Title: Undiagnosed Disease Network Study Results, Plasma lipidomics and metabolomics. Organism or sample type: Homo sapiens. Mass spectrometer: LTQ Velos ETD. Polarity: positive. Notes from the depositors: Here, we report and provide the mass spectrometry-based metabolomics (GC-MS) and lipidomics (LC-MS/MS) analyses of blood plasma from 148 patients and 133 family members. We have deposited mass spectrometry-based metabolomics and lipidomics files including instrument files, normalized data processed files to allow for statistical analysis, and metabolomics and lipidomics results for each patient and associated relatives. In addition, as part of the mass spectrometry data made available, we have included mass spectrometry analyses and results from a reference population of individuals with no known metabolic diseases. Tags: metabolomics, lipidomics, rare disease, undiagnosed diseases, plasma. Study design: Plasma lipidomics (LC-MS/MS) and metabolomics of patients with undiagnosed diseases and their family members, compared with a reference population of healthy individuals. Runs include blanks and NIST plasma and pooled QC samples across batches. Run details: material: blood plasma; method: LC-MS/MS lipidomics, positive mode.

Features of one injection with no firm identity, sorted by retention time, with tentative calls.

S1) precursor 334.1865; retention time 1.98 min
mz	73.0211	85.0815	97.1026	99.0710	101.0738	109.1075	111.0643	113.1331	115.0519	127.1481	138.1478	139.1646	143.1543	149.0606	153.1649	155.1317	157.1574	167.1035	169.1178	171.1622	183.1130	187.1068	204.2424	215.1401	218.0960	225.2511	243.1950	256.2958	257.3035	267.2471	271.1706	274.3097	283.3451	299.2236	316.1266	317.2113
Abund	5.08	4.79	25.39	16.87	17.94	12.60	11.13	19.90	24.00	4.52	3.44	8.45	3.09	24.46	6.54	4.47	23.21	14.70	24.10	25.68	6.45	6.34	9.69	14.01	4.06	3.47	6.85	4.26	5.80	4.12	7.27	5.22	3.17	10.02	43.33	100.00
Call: Tentative composition C15H28NO7+. This scan alone may not settle the call. Some main peaks are unassigned, so the spectrum may be mixed.

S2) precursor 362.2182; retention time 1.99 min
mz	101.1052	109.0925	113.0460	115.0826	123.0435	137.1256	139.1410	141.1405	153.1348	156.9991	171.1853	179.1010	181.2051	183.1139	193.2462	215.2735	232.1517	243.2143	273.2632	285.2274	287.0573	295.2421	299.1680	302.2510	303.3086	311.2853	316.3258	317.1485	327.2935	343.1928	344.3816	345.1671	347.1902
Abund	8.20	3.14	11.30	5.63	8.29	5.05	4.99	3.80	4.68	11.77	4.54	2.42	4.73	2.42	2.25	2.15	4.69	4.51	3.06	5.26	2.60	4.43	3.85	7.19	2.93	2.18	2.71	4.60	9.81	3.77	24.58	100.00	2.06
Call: The ion is C17H32NO7+. This scan alone may not settle the call. Some main peaks are unassigned, so the spectrum may be mixed.

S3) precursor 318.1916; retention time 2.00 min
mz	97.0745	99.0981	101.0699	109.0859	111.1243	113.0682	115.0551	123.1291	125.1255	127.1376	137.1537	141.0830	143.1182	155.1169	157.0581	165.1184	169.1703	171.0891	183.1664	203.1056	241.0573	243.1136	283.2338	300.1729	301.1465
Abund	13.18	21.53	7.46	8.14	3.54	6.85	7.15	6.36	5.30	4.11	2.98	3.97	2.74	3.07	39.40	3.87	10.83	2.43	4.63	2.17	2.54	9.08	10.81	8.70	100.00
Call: The ion is C15H28NO6+. This scan alone may not settle the call. Some main peaks are unassigned, so the spectrum may be mixed.

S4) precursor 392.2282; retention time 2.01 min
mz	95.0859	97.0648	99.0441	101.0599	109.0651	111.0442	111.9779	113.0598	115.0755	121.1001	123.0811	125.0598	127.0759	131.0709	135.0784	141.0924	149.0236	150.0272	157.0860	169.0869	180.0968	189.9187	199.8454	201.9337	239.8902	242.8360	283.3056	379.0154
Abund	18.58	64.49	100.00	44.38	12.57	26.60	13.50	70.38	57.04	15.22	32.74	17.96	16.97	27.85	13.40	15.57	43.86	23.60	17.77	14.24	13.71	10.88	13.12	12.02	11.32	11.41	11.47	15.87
annotation	C7H11+	C6H9O+	C5H7O2+	C5H9O2+	C7H9O+	C6H7O2+	-	C6H9O2+	C6H11O2+	-	C8H11O+	C7H9O2+	C7H11O2+	C6H11O3+	-	-	C8H5O3+	-	C8H13O3+	C9H13O3+	-	-	-	-	-	-	-	-
Call: Tentative composition C18H34NO8+.

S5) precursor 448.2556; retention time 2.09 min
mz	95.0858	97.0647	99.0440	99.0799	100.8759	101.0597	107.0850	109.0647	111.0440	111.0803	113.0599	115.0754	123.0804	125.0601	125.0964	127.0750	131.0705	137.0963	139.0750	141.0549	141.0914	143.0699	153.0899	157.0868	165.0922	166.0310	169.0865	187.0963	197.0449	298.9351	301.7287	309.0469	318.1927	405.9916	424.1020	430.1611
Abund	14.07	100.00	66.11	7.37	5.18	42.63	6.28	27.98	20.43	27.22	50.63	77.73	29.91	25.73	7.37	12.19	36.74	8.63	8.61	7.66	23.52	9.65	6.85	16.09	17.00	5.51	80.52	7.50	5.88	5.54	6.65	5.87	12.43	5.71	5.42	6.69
annotation	C7H11+	C6H9O+	C5H7O2+	C6H11O+	-	C5H9O2+	C8H11+	C7H9O+	C6H7O2+	C7H11O+	C6H9O2+	C6H11O2+	C8H11O+	C7H9O2+	C8H13O+	C7H11O2+	C6H11O3+	C9H13O+	C8H11O2+	C7H9O3+	C8H13O2+	C7H11O3+	-	C8H13O3+	C10H13O2+	-	C9H13O3+	C9H15O4+	C9H9O5+	-	-	-	C15H28NO6+	-	-	-
Call: Tentative composition C21H38NO9+.

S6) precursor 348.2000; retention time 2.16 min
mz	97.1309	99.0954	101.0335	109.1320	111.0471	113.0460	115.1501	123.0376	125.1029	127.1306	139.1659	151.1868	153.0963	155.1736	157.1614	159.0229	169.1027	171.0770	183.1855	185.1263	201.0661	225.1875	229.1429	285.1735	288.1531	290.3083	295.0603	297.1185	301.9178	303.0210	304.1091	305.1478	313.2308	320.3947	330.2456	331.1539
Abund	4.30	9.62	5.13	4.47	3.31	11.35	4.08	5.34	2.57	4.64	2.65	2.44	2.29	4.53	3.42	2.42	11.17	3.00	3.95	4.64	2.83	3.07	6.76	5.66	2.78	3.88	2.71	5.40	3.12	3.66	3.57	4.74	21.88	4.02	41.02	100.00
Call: Tentative composition C16H30NO7+. This scan alone may not settle the call. Some main peaks are unassigned, so the spectrum may be mixed.

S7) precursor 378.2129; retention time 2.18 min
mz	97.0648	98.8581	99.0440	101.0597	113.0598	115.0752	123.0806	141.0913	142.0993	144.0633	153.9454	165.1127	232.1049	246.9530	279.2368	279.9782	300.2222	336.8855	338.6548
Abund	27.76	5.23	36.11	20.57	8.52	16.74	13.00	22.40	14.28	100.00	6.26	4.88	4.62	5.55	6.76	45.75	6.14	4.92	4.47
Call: Small ions: 141.0913 C8H13O2+, 123.0806 C8H11O+, 113.0598 C6H9O2+, 101.0597 C5H9O2+, 97.0648 C6H9O+.

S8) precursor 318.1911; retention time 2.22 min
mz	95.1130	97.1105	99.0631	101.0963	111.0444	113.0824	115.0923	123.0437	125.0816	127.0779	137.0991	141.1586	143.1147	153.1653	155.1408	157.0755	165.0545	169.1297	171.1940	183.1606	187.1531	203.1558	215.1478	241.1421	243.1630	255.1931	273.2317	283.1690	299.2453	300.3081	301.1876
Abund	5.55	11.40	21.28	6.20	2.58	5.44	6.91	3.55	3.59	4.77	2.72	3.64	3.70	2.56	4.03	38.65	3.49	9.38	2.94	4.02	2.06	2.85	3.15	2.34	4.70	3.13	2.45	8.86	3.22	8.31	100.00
annotation	-	-	-	C6H13O+	-	-	-	-	-	-	-	-	-	-	-	-	-	-	-	-	-	-	-	-	-	-	-	-	-	-	-
Call: The ion is C15H28NO6+. This scan alone may not settle the call.

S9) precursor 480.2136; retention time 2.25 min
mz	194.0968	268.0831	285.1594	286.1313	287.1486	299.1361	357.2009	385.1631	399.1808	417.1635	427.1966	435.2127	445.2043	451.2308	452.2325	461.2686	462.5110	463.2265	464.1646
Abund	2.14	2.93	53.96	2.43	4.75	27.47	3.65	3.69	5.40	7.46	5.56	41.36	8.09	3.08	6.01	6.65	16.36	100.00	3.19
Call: The ion is C26H30N3O6+. This scan alone may not settle the call.

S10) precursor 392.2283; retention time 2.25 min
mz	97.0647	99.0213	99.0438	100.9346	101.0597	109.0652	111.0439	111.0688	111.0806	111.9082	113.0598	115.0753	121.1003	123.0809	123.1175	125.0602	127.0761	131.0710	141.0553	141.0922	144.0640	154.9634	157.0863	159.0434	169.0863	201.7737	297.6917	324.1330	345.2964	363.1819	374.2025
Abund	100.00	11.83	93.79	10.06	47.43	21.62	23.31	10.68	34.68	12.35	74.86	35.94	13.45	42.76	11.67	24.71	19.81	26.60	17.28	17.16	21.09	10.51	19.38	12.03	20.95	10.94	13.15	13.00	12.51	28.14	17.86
annotation	C6H9O+	-	C5H7O2+	-	C5H9O2+	C7H9O+	C6H7O2+	-	C7H11O+	-	C6H9O2+	C6H11O2+	-	C8H11O+	C9H15+	C7H9O2+	C7H11O2+	C6H11O3+	C7H9O3+	-	-	-	C8H13O3+	C10H7O2+	C9H13O3+	-	-	-	-	-	-
Call: Tentative composition C18H34NO8+.

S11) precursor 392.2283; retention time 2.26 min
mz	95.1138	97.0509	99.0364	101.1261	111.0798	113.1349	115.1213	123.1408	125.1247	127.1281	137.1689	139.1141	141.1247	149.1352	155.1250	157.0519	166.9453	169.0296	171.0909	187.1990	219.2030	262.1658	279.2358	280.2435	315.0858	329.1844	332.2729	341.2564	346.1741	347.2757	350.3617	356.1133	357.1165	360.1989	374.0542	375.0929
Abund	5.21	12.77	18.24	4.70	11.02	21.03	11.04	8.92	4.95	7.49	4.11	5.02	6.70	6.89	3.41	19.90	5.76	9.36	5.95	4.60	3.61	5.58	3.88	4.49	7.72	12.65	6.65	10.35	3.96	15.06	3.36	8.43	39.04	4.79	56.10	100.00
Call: Tentative composition C18H34NO8+. This scan alone may not settle the call. Some main peaks are unassigned, so the spectrum may be mixed.

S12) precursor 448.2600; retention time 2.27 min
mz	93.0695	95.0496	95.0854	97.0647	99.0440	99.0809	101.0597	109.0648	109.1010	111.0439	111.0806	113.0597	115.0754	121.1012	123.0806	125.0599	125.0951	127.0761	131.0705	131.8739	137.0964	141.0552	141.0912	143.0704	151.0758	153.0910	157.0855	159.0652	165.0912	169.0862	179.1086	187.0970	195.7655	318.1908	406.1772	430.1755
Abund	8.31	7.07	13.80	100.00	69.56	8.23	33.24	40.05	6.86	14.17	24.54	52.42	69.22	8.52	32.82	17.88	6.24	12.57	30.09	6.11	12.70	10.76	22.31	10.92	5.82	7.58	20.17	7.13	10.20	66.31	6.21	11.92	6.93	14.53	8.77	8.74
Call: Tentative formulas, best first: C27H34N3O3+ 0.57. If right, neutral C27H33N3O3, [M+H]+. Assuming C27H34N3O3+: fragments: 169.0862 C9H13O3+, 165.0912 C10H13O2+, 157.0855 C8H13O3+, 153.0910 C9H13O2+, 151.0758 C9H11O2+, 143.0704 C7H11O3+, 141.0912 C8H13O2+, 141.0552 C7H9O3+, 137.0964 C9H13O+, 131.0705 C6H11O3+, 127.0761 C7H11O2+, 125.0599 C7H9O2+, 123.0806 C8H11O+, 121.1012 C9H13+, 115.0754 C6H11O2+, 113.0597 C6H9O2+, 111.0806 C7H11O+, 111.0439 C6H7O2+, 109.1010 C8H13+, 109.0648 C7H9O+, 101.0597 C5H9O2+, 99.0809 C6H11O+, 99.0440 C5H7O2+, 97.0647 C6H9O+, 95.0854 C7H11+, 95.0496 C6H7O+, 93.0695 C7H9+.

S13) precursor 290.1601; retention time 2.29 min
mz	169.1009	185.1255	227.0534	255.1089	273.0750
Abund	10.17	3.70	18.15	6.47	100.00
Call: The ion is C13H24NO6+. This scan alone may not settle the call. Some main peaks are unassigned, so the spectrum may be mixed.

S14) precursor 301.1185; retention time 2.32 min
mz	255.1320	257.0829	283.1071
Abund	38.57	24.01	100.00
annotation	-	-	C16H15N2O3+ loss of H2O
Call: Likely formula C16H16N2O4 ([M+H]+, ion C16H17N2O4+).

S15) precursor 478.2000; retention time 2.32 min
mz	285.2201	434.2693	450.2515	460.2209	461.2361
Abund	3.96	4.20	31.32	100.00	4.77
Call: The ion is C26H28N3O6+. This scan alone may not settle the call. Some main peaks are unassigned, so the spectrum may be mixed.

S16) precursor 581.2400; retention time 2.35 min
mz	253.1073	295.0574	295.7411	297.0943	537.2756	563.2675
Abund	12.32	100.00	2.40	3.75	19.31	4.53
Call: Tentative composition C33H33N4O6+. This scan alone may not settle the call.
